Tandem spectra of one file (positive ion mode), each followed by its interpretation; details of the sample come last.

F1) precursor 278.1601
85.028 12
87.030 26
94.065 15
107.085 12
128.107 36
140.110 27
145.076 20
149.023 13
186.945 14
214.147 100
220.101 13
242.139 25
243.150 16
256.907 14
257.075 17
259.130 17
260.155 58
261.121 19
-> Composition C12H24NO6+; not identified further. This scan alone may not settle the call. Some main peaks are unassigned, so the spectrum may be mixed. Retention 139 s.

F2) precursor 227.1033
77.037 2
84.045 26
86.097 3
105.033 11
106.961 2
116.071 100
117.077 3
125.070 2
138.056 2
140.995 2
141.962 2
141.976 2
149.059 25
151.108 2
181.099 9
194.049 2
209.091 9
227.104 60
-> C10H15N2O4+; most likely C10H14N2O4 as [M+H]+. No structure assigned. (p = 0.82). Retention 145 s.
Assigned peaks: 84.045 C4H6NO+; 105.033 C7H5O+; 116.071 C5H10NO2+; 149.059 C9H9O2+ loss of CH6N2O2; 227.104 C10H15N2O4+ (precursor)
Possible structures for C10H14N2O4 [M+H]+ (probability): PyroGlu-Pro, O=C1CCC(C(=O)N2CCCC2C(=O)O)N1, p=0.50; CC1=NC(C(=O)N2CCCC2C(=O)O)CO1, p=0.05; Cyclo(Pro-Glu), O=C(O)CCC1NC(=O)C2CCCN2C1=O, p=0.03; not listed, p=0.42

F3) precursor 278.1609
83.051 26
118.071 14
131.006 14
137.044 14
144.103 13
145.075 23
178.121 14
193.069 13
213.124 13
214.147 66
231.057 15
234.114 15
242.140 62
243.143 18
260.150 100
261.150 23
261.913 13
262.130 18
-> Composition C12H24NO6+; not identified further. This scan alone may not settle the call. Retention 142 s.

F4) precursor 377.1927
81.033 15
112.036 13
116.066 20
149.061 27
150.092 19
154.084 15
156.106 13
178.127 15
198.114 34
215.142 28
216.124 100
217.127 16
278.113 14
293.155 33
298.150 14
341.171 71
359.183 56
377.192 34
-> C16H29N2O8+; most likely C16H28N2O8 as [M+H]+. No structure assigned. This scan alone may not settle the call. (p = 0.75). Retention 145 s.
Assigned peaks: 81.033 C5H5O+; 150.092 C9H12NO+; 198.114 C10H16NO3+; 216.124 C10H18NO4+; 298.150 C11H24NO8+ loss of C5H5N; 341.171 C16H25N2O6+ loss of 2 H2O; 359.183 C16H27N2O7+ loss of H2O; 377.192 C16H29N2O8+ (precursor)

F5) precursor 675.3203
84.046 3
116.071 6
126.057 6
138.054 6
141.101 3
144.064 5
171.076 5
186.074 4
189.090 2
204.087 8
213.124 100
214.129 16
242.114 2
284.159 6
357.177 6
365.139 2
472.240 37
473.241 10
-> Tentative composition C28H47N6O13+. Another ion of the same compound would help confirm this. (p = 0.63). Retention 149 s.
Assigned peaks: 116.071 C5H10NO2+; 138.054 C7H8NO2+; 171.076 C7H11N2O3+; 204.087 C8H14NO5+; 213.124 C10H17N2O3+; 472.240 C20H34N5O8+

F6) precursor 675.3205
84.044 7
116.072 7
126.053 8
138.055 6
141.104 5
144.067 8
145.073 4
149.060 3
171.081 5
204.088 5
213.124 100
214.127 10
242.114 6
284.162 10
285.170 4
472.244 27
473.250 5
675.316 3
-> Tentative composition C28H47N6O13+. Another ion of the same compound would help confirm this. (p = 0.54). Retention 150 s.
Assigned peaks: 84.044 C4H6NO+; 116.072 C5H10NO2+; 138.055 C7H8NO2+; 171.081 C12H11O+; 213.124 C10H17N2O3+; 242.114 C10H16N3O4+; 284.162 C13H22N3O4+; 472.244 C25H34N3O6+; 675.316 C28H47N6O13+ (precursor)

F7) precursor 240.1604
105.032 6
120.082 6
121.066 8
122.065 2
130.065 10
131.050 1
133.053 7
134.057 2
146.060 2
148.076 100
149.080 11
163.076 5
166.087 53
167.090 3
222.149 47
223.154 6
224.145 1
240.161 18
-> Composition C13H22NO3+; not identified further. This scan alone may not settle the call. Retention 146 s.

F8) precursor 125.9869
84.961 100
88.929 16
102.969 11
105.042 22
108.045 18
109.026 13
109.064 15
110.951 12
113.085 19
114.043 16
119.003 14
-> Probably not a sample metabolite as such: calcium adduct ion, CaC3H4NO2+. This scan alone may not settle the call. (p = 0.88). Retention 144 s.

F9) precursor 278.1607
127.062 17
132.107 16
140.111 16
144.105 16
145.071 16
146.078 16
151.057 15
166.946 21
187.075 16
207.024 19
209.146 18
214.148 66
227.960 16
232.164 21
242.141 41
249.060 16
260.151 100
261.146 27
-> Composition C12H24NO6+; not identified further. This scan alone may not settle the call. Some main peaks are unassigned, so the spectrum may be mixed. Retention 141 s.

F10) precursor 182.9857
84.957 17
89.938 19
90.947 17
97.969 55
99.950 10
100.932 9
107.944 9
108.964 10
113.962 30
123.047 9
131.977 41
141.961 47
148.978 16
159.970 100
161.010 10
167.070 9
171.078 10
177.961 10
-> Likely inorganic or metal-containing ion. (p = 0.65). Retention 141 s.

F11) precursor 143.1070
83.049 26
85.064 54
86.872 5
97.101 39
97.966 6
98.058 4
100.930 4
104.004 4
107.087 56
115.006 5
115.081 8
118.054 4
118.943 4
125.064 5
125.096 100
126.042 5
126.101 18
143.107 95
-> C8H15O2+; most likely C8H14O2 as [M+H]+. No structure assigned. This scan alone may not settle the call. (p = 0.84). Retention 156 s.
Assigned peaks: 83.049 C5H7O+ loss of C3H8O; 85.064 C5H9O+ loss of C3H6O; 97.101 C7H13+ loss of CH2O2; 107.087 C8H11+ loss of 2 H2O; 125.096 C8H13O+ loss of H2O; 143.107 C8H15O2+ (precursor)
Possible structures for C8H14O2 [M+H]+ (probability): CCCC1CCCC(=O)O1, p=0.30; 4,6-dimethyloxepan-2-one, CC1COC(=O)CC(C)C1, p=0.10; gamma-Octanolactone, CCCCC1CCC(=O)O1, p=0.08; not listed, p=0.52

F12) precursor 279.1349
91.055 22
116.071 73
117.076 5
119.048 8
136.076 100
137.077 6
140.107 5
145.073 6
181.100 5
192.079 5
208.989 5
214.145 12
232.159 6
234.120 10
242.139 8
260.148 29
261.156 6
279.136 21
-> [M+H]+ of C14H18N2O4; a weak lead is tyrosyl-proline, NC(Cc1ccc(O)cc1)C(=O)N1CCCC1C(=O)O or something close to it. This scan alone may not settle the call. (p = 0.67). Retention 152 s.
Assigned peaks: 91.055 C7H7+; 116.071 C5H10NO2+; 136.076 C8H10NO+; 140.107 C8H14NO+; 279.136 C14H19N2O4+ (precursor)
Possible structures for C14H18N2O4 [M+H]+ (probability): tyrosyl-proline, NC(Cc1ccc(O)cc1)C(=O)N1CCCC1C(=O)O, p=0.16; not listed, p=0.84

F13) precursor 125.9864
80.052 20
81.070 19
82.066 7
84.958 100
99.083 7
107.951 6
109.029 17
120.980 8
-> Likely inorganic or metal-containing ion. (p = 0.80). Retention 141 s.

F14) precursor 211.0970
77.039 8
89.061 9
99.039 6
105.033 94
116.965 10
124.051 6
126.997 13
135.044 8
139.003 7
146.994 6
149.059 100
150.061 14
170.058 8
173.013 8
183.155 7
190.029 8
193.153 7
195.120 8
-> Likely 2-(2-Hydroxyethoxy)ethyl benzoate, O=C(OCCOCCO)c1ccccc1 (C11H14O4, [M+H]+). This scan alone may not settle the call. (p = 0.77). Retention 139 s.
Assigned peaks: 77.039 C6H5+ phenyl; 105.033 C7H5O+ benzoyl; 135.044 C8H7O2+ loss of C3H8O2; 149.059 C9H9O2+ loss of C2H6O2
Possible structures for C11H14O4 [M+H]+ (probability): 2-(2-Hydroxyethoxy)ethyl benzoate, O=C(OCCOCCO)c1ccccc1, p=0.77; not listed, p=0.23

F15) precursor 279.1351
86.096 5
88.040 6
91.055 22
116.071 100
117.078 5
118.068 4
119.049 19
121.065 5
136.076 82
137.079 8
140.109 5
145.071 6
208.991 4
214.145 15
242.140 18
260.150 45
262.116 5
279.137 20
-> Likely tyrosyl-proline, NC(Cc1ccc(O)cc1)C(=O)N1CCCC1C(=O)O or a close isomer (C14H18N2O4, [M+H]+). Class: Carboxylic acids and derivatives. (p = 0.86). Retention 150 s.
Assigned peaks: 86.096 C5H12N+; 88.040 C3H6NO2+; 91.055 C7H7+; 116.071 C5H10NO2+; 119.049 C8H7O+; 121.065 C8H9O+; 136.076 C8H10NO+; 279.137 C14H19N2O4+ (precursor)
Possible structures for C14H18N2O4 [M+H]+ (probability): tyrosyl-proline, NC(Cc1ccc(O)cc1)C(=O)N1CCCC1C(=O)O, p=0.86; not listed, p=0.14

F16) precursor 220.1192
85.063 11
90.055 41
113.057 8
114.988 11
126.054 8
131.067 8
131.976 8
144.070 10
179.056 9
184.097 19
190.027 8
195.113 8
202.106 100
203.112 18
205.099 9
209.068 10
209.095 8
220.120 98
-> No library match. Formula: undetermined. Mass differences fit 2 H2O to 184.097. Small ions: 90.055 C3H8NO2+. Retention 145 s.

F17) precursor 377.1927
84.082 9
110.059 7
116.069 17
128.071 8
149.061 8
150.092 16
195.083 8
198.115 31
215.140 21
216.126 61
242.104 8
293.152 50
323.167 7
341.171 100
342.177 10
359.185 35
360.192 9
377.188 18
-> C16H29N2O8+; most likely C16H28N2O8 as [M+H]+. No structure assigned. This scan alone may not settle the call. (p = 0.75). Retention 147 s.
Assigned peaks: 84.082 C5H10N+; 110.059 C6H8NO+; 128.071 C6H10NO2+; 149.061 C9H9O2+; 150.092 C9H12NO+; 198.115 C13H14N2+•; 215.140 C10H19N2O3+; 216.126 C13H16N2O+•; 341.171 C16H25N2O6+ loss of 2 H2O

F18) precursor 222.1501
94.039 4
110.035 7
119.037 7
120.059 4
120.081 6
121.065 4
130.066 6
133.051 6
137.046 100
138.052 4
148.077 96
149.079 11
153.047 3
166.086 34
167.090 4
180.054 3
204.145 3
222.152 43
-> Composition C13H20NO2+; not identified further. Retention 150 s.

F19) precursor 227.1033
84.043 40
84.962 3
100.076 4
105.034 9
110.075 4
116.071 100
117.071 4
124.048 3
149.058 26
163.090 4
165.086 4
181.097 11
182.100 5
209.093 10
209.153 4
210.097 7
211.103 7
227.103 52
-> C10H15N2O4+; most likely C10H14N2O4 as [M+H]+. No structure assigned. (p = 0.82). Retention 147 s.
Assigned peaks: 105.034 C7H5O+; 116.071 C5H10NO2+; 117.071 C9H9+; 181.097 C9H13N2O2+ loss of CH2O2; 209.093 C10H13N2O3+ loss of H2O; 227.103 C10H15N2O4+ (precursor)

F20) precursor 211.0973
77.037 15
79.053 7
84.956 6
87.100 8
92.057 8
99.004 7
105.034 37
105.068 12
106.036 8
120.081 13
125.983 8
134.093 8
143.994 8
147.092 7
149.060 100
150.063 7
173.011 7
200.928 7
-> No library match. Formula: undetermined. Small ions: 147.092 C9H11N2+, 120.081 C8H10N+. Retention 144 s.

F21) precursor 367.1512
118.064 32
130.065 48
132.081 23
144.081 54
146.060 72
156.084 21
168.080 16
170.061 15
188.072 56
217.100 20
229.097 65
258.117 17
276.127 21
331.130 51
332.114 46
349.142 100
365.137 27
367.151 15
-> C17H23N2O7+; most likely C17H22N2O7 as [M+H]+. No structure assigned. This scan alone may not settle the call. (p = 0.77). Retention 154 s.
Assigned peaks: 130.065 C9H8N+; 132.081 C9H10N+; 144.081 C10H10N+; 146.060 C9H8NO+; 170.061 C11H8NO+; 229.097 C13H13N2O2+; 331.130 C17H19N2O5+ loss of 2 H2O; 332.114 C17H18NO6+ loss of H2O + NH3; 367.151 C17H23N2O7+ (precursor)
Possible structures for C17H22N2O7 [M+H]+ (probability): 1-beta-D-Glucopyranosyl-L-tryptophan, NC(Cc1cn(C2OC(CO)C(O)C(O)C2O)c2ccccc12)C(=O)O, p=0.29; not listed, p=0.71

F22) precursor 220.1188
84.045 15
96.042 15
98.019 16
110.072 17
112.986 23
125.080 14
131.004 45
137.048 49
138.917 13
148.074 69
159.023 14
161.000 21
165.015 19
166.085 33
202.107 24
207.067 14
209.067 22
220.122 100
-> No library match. Formula: undetermined. Mass differences fit H2O to 202.107. Small ions: 110.072 C5H8N3+, 84.045 C4H6NO+. Retention 147 s.

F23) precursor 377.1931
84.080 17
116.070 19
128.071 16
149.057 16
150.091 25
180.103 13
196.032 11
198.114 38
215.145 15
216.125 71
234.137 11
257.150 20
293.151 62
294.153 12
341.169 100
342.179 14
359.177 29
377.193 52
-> C16H29N2O8+; most likely C16H28N2O8 as [M+H]+. No structure assigned. Retention 146 s.

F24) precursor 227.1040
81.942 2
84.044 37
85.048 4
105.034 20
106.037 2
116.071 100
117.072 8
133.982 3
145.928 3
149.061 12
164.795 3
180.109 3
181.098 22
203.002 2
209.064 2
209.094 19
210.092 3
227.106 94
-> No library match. Formula: undetermined. Mass differences fit H2O to 209.094, CH2O2 to 181.098. Small ions: 116.071 C5H10NO2+. Retention 146 s.

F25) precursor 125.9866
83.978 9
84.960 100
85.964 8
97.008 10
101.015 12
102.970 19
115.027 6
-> Probably not a sample metabolite as such: calcium adduct ion, CaC3H4NO2+. (p = 0.65). Retention 140 s.

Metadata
Source: Homo sapiens
Acquired on: maXis
Preparation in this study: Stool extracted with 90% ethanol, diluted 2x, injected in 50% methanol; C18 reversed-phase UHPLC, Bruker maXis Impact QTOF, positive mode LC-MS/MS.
Run details: treatment: antibiotic use: <1 week; cesarean delivery: No; extract: 90% ethanol; material: stool; clinical group: rotavirus vaccine non-responder
Study: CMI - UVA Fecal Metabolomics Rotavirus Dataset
Tags: CMI, GNPS, Fecal, Metabolomics
Repository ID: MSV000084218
